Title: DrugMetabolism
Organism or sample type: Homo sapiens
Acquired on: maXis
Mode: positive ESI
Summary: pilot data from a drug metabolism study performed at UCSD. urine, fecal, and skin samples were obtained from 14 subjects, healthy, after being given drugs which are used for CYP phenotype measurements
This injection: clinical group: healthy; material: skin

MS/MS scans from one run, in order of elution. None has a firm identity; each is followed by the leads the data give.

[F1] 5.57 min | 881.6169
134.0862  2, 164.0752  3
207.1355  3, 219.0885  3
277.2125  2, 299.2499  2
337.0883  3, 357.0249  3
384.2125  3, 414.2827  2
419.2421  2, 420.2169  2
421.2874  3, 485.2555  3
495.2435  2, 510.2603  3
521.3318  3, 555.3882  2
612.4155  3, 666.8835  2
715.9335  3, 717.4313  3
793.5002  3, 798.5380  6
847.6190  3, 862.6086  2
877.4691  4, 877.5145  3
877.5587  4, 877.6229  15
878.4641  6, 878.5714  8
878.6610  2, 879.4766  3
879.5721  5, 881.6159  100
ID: Ion formula probably C44H90NaO15+. This ion alone may not settle the call.

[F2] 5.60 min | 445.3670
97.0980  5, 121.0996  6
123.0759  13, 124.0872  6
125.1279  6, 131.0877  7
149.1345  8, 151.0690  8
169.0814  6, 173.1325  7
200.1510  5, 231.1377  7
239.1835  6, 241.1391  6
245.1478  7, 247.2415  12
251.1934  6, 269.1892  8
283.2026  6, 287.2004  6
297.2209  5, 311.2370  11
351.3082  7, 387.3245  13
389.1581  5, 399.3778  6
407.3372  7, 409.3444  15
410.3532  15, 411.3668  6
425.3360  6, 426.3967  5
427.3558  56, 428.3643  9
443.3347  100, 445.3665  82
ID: Ion formula probably C29H49O3+.

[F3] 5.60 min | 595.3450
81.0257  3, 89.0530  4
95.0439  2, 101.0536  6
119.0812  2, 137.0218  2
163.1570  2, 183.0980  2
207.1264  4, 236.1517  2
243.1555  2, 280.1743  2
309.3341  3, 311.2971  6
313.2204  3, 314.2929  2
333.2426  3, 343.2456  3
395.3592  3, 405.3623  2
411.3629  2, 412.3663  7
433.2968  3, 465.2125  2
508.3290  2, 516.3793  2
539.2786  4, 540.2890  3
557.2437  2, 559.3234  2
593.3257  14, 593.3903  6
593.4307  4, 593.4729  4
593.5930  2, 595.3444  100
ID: Ion formula probably C30H52NaO10+. This ion alone may not settle the call.

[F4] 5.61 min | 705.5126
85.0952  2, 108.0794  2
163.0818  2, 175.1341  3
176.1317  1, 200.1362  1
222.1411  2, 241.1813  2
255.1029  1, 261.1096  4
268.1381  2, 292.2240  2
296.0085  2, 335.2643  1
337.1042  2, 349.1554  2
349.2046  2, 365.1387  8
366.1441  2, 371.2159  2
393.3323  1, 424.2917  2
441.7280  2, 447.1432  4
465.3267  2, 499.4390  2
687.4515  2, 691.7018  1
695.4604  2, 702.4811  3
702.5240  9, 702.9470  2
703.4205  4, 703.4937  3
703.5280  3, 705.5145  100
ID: Ion formula probably C36H74NaO11+. This ion alone may not settle the call.

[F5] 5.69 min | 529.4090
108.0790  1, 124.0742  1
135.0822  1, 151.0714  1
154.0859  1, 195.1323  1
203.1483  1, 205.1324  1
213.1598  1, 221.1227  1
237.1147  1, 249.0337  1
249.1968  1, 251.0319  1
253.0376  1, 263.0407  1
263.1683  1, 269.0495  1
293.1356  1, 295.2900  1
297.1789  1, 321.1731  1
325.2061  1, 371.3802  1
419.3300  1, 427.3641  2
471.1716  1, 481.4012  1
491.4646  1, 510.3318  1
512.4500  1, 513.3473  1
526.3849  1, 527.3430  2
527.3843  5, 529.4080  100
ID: Ion formula C28H58NaO7+; adduct and structure open. This ion alone may not settle the call.

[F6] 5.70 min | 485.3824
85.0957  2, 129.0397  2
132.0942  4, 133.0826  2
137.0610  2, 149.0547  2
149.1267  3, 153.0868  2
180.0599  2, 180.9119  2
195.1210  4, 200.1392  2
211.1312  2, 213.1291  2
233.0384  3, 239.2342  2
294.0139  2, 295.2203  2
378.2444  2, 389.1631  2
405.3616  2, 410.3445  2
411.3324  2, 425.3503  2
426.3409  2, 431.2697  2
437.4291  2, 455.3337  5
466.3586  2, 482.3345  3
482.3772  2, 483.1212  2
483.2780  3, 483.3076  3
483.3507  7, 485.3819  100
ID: Ion formula C26H54NaO6+; adduct and structure open. This ion alone may not settle the call.

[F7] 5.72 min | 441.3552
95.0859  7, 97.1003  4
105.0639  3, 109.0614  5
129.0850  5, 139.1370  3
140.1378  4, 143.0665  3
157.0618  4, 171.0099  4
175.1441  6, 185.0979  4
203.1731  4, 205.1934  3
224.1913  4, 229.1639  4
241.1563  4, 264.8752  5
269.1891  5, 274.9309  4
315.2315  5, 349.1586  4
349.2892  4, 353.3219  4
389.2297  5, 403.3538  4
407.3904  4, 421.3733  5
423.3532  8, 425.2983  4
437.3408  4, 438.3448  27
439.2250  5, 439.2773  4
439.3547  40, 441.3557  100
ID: Small ions: 105.0639 C3H9N2O2+, 97.1003 C7H13+, 95.0859 C7H11+.

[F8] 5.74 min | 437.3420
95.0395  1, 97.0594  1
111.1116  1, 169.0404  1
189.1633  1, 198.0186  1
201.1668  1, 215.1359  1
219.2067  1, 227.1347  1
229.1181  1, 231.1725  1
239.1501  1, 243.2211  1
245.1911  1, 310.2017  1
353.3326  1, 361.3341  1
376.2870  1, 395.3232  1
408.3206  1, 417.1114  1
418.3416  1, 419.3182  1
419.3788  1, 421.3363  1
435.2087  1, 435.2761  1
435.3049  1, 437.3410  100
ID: Ion formula probably C30H45O2+. This scan alone may not settle the call.

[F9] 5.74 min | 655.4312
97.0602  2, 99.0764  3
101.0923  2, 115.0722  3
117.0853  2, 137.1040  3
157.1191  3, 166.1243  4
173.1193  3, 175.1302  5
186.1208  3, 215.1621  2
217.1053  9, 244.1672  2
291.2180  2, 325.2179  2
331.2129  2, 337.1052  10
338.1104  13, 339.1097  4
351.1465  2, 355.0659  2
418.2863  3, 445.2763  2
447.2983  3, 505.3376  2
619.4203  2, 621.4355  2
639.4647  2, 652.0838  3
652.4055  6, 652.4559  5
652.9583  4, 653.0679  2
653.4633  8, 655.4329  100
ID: Ion formula probably C36H65KNaO6+. This ion alone may not settle the call.

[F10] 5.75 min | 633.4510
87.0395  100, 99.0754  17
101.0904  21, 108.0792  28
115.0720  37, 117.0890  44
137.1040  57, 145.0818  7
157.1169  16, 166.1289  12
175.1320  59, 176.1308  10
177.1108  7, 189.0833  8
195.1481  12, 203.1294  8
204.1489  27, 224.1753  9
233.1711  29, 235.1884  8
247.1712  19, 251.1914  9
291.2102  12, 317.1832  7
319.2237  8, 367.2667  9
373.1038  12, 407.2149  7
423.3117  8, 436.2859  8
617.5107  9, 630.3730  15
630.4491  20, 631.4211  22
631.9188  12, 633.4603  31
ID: Ion formula probably C36H66KO6+. This ion alone may not settle the call. Much of the strong signal is not assigned to this ion.

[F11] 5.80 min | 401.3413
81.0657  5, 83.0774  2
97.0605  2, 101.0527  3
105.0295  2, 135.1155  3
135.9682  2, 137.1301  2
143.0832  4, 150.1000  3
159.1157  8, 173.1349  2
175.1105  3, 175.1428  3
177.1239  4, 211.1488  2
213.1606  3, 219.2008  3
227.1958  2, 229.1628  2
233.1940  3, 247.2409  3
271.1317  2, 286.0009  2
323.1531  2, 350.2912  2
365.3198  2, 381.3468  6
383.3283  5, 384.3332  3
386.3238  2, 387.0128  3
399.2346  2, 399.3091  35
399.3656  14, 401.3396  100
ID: Ion formula probably C27H45O2+.

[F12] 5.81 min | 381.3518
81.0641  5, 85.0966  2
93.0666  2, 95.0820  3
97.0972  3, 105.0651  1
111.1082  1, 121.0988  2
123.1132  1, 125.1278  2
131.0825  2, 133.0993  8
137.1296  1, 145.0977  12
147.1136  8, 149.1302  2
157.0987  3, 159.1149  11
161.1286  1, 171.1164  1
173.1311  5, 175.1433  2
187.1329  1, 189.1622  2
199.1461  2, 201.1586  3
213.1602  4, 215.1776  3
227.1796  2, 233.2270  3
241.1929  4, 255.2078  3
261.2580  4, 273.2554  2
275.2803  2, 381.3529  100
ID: Ion formula C28H45+; adduct and structure open.

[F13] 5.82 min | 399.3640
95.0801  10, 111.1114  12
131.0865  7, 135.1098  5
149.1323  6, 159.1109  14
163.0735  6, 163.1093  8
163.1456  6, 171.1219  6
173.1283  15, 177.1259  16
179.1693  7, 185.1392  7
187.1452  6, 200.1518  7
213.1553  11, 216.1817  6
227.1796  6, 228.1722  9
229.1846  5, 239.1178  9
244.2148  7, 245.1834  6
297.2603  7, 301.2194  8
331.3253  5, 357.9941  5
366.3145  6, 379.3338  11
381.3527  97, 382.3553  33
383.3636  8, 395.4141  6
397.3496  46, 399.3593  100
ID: Ion formula C28H47O+; adduct and structure open. This scan alone may not settle the call.
Peak formulas, by exact mass: 399.3593: C28H47O+ precursor; 381.3527: C28H45+ loss of H2O; 227.1796: C17H23+ loss of C11H24O; 177.1259: C12H17O+; 163.1093: C11H15O+; 149.1323: C11H17+; 131.0865: C10H11+
Possible structures for C28H46O [M+H]+ (probability): Dihydrotachysterol, CC1CCC(O)CC1=CC=C1CCCC2(C)C1CCC2C(C)C=CC(C)C(C)C 0.22; fecosterol, C=C(CCC(C)C1CCC2C3=C(CCC21C)C1(C)CCC(O)CC1CC3)C(C)C 0.08; 19-methyl-9,10-seco-5,7,10(19)-cholestatrien-3-ol, CC=C1CCC(O)CC1=CC=C1CCCC2(C)C1CCC2C(C)CCCC(C)C 0.08; episterol, C=C(CCC(C)C1CCC2C3=CCC4CC(O)CCC4(C)C3CCC21C)C(C)C 0.07; none of these 0.55

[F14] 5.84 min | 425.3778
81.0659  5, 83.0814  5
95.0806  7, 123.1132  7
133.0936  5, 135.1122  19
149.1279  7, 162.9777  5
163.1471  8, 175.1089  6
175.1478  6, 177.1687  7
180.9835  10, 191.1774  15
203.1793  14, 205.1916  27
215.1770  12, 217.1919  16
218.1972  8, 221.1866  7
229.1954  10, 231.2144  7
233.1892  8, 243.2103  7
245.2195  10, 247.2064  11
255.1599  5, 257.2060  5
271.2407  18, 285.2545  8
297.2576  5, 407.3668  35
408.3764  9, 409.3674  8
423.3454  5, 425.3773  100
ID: Ion formula C30H49O+; adduct and structure open.

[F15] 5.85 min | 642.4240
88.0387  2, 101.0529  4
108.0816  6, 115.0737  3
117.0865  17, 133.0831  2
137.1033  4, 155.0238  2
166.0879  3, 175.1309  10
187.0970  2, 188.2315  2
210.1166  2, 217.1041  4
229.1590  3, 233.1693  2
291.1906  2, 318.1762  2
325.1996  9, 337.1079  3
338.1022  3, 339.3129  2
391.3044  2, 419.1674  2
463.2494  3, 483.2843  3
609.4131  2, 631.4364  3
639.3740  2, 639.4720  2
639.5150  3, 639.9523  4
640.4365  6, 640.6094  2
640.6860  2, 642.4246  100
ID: Small ions: 108.0816 C7H10N+, 88.0387 C3H6NO2+.
